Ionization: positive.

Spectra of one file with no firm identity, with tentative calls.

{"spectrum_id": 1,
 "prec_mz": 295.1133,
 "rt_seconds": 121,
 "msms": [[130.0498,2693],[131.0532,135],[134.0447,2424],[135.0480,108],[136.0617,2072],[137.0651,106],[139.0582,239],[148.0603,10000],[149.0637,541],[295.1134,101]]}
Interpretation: Best ion formula, uncertain: C10H19N2O8+. Class: Carboxylic acids and derivatives.
Peaks:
295.1134: precursor
148.0603: C5H10NO4+
134.0447: C4H8NO4+
130.0498: C5H8NO3+

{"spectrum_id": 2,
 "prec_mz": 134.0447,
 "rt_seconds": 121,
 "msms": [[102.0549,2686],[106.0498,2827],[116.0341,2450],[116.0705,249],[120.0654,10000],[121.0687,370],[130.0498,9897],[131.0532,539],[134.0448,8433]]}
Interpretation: Ion C4H8NO4+, likely [M+H]+ of C4H7NO4; structure open. Much of the strong signal is not assigned to this ion.

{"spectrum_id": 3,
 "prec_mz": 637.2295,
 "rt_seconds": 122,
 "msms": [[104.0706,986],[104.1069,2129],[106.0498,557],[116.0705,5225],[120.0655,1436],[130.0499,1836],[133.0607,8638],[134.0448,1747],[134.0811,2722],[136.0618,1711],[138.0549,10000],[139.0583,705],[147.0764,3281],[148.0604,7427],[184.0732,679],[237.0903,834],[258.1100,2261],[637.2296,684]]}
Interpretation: Low-mass fragments fit 148.0604 C5H10NO4+, 147.0764 C5H11N2O3+, 138.0549 C7H8NO2+, 136.0618 C5H6N5+, 134.0811 C5H12NO3+, 130.0499 C5H8NO3+, 120.0655 C4H10NO3+, 116.0705 C5H10NO2+, 106.0498 C3H8NO3+, 104.1069 C5H14NO+, 104.0706 C4H10NO2+. Commonly read as 136.0618 (protonated adenine), 104.1069 (choline), though other structures fit.

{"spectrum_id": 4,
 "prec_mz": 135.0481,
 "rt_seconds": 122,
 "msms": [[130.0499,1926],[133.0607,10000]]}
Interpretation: The ion is C4H8NO4+. What was isolated is the M+1 isotope of that ion.

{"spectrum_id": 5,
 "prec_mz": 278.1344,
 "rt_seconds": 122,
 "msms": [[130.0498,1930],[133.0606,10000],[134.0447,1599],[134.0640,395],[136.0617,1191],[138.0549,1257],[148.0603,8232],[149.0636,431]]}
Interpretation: Ion C10H20N3O6+, likely [M+H]+ of C10H19N3O6; structure open. This scan alone may not settle the call.
Candidates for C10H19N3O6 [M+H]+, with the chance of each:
16% NC(CCC(=O)NC(CO)C(=O)NCCO)C(=O)O (in silico)
84% none of these
Peaks:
148.0603: C5H10NO4+
138.0549: C7H8NO2+
134.0447: C4H8NO4+
133.0606: C4H9N2O3+
130.0498: C5H8NO3+

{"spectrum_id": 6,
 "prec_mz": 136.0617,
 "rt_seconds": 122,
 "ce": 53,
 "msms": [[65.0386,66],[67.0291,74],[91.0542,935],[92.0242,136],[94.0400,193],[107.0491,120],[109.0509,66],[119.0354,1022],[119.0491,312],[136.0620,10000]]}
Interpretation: The ion is C5H6N5+.

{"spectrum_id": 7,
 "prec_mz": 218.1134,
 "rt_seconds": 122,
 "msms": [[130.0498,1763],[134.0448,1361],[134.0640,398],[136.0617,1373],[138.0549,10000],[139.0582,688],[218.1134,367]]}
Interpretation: Ion C8H16N3O4+, likely [M+H]+ of C8H15N3O4; structure open.
Peaks:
218.1134: precursor
138.0549: C7H8NO2+
134.0448: C4H8NO4+
130.0498: C5H8NO3+

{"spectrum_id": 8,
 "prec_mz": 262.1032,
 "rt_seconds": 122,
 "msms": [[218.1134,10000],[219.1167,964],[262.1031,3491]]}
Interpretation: [M+H]+ of C9H15N3O6; best candidate, uncertain: gamma-Glutamylasparagine, NC(=O)CC(NC(=O)CCC(N)C(=O)O)C(=O)O. This scan alone may not settle the call.
Candidates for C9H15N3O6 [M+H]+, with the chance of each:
66% gamma-Glutamylasparagine, NC(=O)CC(NC(=O)CCC(N)C(=O)O)C(=O)O
3% glu-asn, NC(=O)CC(NC(=O)C(N)CCC(=O)O)C(=O)O
31% none of these
Peaks:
262.1031: precursor
218.1134: C8H16N3O4+

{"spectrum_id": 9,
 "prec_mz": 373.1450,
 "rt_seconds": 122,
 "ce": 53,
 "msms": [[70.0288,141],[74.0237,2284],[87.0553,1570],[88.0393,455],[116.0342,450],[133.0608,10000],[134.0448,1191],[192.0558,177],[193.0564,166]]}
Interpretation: Formula candidates: C12H25N2O11+ (score 0.81, explains 91%). If C12H25N2O11+: fragment formulas: 134.0448 C4H8NO4+, 133.0608 C4H9N2O3+, 116.0342 C4H6NO3+, 88.0393 C3H6NO2+, 87.0553 C3H7N2O+, 74.0237 C2H4NO2+.

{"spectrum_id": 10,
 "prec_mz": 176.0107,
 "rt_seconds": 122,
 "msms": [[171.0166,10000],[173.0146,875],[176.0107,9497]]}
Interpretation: Best ion formula, uncertain: C7H7KNO2+. Another ion of the same compound would help confirm this. Much of the strong signal is not assigned to this ion.

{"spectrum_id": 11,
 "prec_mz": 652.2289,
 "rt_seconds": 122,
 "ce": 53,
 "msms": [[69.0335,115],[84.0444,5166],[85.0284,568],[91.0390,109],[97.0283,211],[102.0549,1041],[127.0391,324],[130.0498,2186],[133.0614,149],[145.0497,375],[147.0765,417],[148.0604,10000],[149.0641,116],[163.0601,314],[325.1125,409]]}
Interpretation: Formula candidates: C23H42NO20+ (score 0.76, explains 90%); C36H34N3O9+ (score 0.08, explains 90%). If C23H42NO20+: fragments: 325.1125 C12H21O10+, 148.0604 C5H10NO4+, 130.0498 C5H8NO3+, 102.0549 C4H8NO2+, 85.0284 C4H5O2+, 84.0444 C4H6NO+.

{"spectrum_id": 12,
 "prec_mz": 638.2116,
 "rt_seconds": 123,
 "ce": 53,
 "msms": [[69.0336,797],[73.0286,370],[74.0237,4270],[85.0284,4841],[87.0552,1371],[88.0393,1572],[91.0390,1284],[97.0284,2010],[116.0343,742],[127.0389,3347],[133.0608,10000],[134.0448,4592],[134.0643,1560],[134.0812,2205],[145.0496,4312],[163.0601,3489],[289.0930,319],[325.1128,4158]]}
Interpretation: Low-mass fragments fit 163.0601 C6H11O5+, 145.0496 C6H9O4+, 134.0812 C5H12NO3+, 127.0389 C6H7O3+, 116.0343 C4H6NO3+, 97.0284 C5H5O2+, 91.0390 C3H7O3+, 88.0393 C3H6NO2+, 87.0552 C3H7N2O+, 85.0284 C4H5O2+, 74.0237 C2H4NO2+, 69.0336 C4H5O+. Commonly read as 163.0601 (hexose oxonium), though other structures fit.

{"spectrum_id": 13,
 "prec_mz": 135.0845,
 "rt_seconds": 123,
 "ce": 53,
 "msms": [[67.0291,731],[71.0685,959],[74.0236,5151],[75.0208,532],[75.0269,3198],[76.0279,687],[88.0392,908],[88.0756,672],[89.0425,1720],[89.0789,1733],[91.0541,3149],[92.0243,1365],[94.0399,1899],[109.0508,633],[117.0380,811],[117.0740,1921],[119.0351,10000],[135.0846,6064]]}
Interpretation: The ion is C5H12NO3+. What was isolated is the M+1 isotope of that ion.

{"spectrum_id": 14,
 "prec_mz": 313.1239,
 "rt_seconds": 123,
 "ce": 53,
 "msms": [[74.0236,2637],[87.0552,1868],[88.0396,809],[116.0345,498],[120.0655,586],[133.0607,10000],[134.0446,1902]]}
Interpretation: Best ion formula, uncertain: C10H21N2O9+.
Peaks:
134.0446: C4H8NO4+
133.0607: C4H9N2O3+
120.0655: C4H10NO3+
116.0345: C4H6NO3+
88.0396: C3H6NO2+
87.0552: C3H7N2O+
74.0236: C2H4NO2+

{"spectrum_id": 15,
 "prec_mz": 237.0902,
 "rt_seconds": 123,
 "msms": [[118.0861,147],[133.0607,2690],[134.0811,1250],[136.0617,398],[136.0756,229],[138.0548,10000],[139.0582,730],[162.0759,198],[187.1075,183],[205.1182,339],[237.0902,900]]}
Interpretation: Ion C8H17N2O4S+, likely [M+H]+ of C8H16N2O4S; structure open. This scan alone may not settle the call.
Candidates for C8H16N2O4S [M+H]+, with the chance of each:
12% CS(=O)CCNC(=O)CCC(N)C(=O)O (in silico)
88% none of these
Peaks:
237.0902: precursor
138.0548: C7H8NO2+
134.0811: C5H12NO3+
133.0607: C4H9N2O3+

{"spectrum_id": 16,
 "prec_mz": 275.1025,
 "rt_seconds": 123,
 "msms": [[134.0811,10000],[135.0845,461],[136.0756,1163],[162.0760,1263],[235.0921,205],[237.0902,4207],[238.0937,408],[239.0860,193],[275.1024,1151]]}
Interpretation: The ion is C14H15N2O4+. This scan alone may not settle the call.

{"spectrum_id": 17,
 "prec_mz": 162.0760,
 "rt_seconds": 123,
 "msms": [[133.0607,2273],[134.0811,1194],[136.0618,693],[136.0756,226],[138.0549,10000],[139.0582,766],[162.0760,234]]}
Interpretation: Ion C6H12NO4+, likely [M+H]+ of C6H11NO4; structure open. Much of the strong signal is not assigned to this ion.

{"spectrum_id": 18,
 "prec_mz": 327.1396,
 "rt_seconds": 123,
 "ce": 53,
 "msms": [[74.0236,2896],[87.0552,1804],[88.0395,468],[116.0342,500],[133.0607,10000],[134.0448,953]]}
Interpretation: Formula candidates: C11H23N2O9+ (score 0.90, explains 100%). If C11H23N2O9+: peaks explained: 134.0448 C4H8NO4+, 133.0607 C4H9N2O3+, 116.0342 C4H6NO3+, 88.0395 C3H6NO2+, 87.0552 C3H7N2O+, 74.0236 C2H4NO2+.

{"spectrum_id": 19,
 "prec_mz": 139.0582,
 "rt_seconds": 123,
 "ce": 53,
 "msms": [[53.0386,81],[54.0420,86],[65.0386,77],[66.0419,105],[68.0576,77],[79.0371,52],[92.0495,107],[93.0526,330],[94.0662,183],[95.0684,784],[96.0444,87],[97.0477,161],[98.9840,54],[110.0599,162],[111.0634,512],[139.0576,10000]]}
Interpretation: The ion is C7H8NO2+. What was isolated is the M+1 isotope of that ion.

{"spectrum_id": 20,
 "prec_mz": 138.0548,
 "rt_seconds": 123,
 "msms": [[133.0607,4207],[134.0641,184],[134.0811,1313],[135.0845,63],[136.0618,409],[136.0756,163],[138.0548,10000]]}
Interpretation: Best ion formula, uncertain: C7H8NO2+.
